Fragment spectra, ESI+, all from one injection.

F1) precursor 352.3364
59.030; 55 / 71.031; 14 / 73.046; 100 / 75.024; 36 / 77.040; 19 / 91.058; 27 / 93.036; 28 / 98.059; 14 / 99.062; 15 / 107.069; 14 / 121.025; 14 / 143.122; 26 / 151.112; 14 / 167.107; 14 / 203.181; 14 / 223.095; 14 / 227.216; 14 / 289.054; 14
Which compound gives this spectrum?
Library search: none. No formula scored well. Low-mass fragments fit 107.069 C4H11O3+. RT 18.7 min.

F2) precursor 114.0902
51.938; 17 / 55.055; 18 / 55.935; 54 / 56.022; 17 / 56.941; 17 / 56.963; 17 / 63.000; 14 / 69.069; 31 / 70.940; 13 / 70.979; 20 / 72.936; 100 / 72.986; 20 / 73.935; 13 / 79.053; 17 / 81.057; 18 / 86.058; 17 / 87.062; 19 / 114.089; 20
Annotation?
Ion C6H12NO+, likely [M+H]+ of C6H11NO; structure open. Much of the strong signal is not assigned to this ion. RT 18.7 min.

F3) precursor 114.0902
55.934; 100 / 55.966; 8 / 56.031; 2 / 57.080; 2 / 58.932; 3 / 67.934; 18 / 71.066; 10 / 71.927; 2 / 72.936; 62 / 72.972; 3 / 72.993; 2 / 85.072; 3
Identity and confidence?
Best ion formula, uncertain: C6H12NO+. This scan alone may not settle the call. Much of the strong signal is not assigned to this ion. RT 18.7 min.

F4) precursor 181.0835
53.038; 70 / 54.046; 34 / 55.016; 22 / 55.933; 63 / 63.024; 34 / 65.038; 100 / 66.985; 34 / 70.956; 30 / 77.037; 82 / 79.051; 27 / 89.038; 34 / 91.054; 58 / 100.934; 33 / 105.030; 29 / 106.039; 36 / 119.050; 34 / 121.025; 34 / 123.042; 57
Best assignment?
Best ion formula, uncertain: C10H13O3+. Confidence 0.57. RT 18.8 min.
Peak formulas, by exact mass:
m/z 53.038 C4H5+ (loss of C6H8O3)
m/z 65.038 C5H5+ (loss of C5H8O3)
m/z 77.037 C6H5+ (loss of C4H8O3)
m/z 89.038 C7H5+ (loss of C3H8O3)
m/z 91.054 C7H7+ (loss of C3H6O3)
m/z 123.042 C7H7O2+ (loss of C3H6O)

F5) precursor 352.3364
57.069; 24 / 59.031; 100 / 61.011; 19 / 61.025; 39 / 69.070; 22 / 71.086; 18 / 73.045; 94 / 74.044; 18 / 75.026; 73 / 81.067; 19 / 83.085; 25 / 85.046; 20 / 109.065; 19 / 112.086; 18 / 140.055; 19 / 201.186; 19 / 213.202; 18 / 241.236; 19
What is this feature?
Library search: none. No formula scored well. Low-mass fragments fit 83.085 C6H11+, 69.070 C5H9+, 57.069 C4H9+. RT 18.8 min.

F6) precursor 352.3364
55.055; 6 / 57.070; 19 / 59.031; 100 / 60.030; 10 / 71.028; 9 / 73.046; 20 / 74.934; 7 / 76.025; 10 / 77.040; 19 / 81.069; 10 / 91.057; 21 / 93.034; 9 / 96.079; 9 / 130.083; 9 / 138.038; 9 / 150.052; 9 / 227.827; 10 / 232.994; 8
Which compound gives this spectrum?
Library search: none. No formula scored well. Low-mass fragments fit 96.079 C6H10N+, 81.069 C6H9+, 57.070 C4H9+. RT 18.8 min.

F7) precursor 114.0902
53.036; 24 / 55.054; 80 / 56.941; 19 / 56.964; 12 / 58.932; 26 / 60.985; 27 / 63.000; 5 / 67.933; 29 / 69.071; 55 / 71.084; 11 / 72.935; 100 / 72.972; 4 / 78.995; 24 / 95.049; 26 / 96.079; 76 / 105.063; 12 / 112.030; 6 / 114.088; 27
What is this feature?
Composition C6H12NO+; not identified further. This scan alone may not settle the call. Much of the strong signal is not assigned to this ion. RT 18.8 min.

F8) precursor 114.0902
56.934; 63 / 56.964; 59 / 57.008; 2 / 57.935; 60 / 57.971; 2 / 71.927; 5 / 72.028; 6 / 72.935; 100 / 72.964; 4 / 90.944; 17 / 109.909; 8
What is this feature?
Composition C6H12NO+; not identified further. This scan alone may not settle the call. Much of the strong signal is not assigned to this ion. RT 18.8 min.

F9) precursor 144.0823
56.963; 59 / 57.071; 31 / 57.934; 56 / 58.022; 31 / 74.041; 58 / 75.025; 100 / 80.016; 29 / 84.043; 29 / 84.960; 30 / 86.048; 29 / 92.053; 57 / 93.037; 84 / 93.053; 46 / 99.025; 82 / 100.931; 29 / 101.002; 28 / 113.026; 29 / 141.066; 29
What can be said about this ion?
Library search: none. No formula scored well. Mass differences fit C2H7N to 99.025. RT 18.8 min.

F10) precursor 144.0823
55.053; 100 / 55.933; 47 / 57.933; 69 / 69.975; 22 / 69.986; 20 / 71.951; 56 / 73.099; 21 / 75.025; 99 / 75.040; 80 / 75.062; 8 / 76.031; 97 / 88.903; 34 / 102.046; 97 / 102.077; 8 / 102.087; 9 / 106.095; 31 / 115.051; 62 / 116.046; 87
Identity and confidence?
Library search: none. Tentative formulas, best first: C7H14NS+, score 0.13. Low-mass fragments fit 55.053 C4H7+. RT 18.8 min.

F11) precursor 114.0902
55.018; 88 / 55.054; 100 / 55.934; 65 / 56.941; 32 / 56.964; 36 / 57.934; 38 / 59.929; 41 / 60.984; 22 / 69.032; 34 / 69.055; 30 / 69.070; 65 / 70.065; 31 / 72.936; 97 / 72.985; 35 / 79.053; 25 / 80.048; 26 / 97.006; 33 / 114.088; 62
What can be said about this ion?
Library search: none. No formula scored well. Mass differences fit H2O + NH3 to 79.053, CH3NO to 69.070, C2H7N to 69.032, C3H9N to 55.018. Low-mass fragments fit 70.065 C4H8N+, 69.070 C5H9+, 55.054 C4H7+, 55.018 C3H3O+. Often a marker: 70.065 (proline immonium); isomers are possible. RT 18.9 min.

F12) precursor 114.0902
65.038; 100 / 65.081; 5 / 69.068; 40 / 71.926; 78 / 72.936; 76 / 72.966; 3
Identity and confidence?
Composition C6H12NO+; not identified further. This scan alone may not settle the call. Much of the strong signal is not assigned to this ion. RT 18.9 min.

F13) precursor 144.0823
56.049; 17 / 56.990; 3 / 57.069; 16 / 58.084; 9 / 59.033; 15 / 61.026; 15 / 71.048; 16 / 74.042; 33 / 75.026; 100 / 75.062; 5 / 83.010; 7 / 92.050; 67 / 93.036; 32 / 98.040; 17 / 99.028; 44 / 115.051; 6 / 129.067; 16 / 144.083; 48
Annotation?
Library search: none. No formula scored well. Mass differences fit C2H6O to 98.040. Low-mass fragments fit 57.069 C4H9+, 56.049 C3H6N+. RT 18.9 min.

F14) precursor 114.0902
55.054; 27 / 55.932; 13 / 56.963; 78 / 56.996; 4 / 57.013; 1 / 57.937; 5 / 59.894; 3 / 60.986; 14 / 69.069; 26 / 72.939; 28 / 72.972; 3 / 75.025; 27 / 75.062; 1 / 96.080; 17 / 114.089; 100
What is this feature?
Composition C6H12NO+; not identified further. This scan alone may not settle the call. RT 19.0 min.

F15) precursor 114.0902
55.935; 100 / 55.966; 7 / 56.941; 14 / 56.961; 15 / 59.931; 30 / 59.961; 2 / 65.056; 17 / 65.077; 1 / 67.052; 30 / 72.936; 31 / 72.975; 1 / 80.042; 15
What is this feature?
Likely inorganic or metal-containing ion. Confidence 0.80. RT 19.0 min.

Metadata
Organism: Brachypodium distachyon
Instrument: 6520 Quadrupole Time-of-Flight LC/MS
Material: plant growth solution
Strain: Bd21 and SBW25
Data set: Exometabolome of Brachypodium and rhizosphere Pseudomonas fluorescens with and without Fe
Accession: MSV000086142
